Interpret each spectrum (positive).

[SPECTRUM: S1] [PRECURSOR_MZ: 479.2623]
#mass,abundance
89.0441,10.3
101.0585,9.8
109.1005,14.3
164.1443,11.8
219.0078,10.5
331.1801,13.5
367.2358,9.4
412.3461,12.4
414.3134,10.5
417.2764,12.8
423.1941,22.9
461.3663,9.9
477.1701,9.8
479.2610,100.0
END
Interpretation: Low-mass fragments fit 164.1443 C11H18N+. RT = 435 s

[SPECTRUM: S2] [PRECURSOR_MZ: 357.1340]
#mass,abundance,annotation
105.0056,12.9,
105.0367,19.2,
113.0614,20.4,C6H9O2+
149.0336,14.9,
149.0586,100.0,C9H9O2+
163.0804,38.7,
177.0875,12.7,
179.0022,12.4,
179.0710,21.7,C10H11O3+
191.0569,27.4,C7H11O6+
191.0746,18.3,
319.2437,12.4,
341.2635,12.7,
355.2865,20.4,
END
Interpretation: Best ion formula, uncertain: C20H21O6+. This ion alone may not settle the call. RT = 324 s

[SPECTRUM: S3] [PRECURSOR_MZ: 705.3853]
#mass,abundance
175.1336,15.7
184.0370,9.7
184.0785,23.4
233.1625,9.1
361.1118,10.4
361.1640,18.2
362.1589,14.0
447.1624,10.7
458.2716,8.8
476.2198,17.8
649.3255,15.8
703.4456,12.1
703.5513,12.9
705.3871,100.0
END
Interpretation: Precursor loses C4H8 to 649.3255. RT = 496 s

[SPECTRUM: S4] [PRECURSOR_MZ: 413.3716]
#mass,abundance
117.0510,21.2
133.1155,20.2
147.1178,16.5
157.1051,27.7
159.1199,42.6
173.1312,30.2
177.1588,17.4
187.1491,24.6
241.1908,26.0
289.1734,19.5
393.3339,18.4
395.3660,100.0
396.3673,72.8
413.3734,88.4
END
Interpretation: Best ion formula, uncertain: C29H49O+. This scan alone may not settle the call. Much of the strong signal is not assigned to this ion. RT = 438 s

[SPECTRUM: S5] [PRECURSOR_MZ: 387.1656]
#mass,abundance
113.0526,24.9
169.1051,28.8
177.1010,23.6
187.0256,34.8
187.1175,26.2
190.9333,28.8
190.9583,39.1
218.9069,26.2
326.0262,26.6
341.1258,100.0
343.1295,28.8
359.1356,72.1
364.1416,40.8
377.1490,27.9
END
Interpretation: Precursor loses C2H4 to 359.1356, C2H6O to 341.1258. RT = 312 s

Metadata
Species: Homo sapiens
MS platform: maXis
Run details: material: skin swab; treatment: decomposition of donor body outdoors; clinical group: deceased; method: reverse phase C18, positive ESI, maXis II; extract: 80% methanol
Data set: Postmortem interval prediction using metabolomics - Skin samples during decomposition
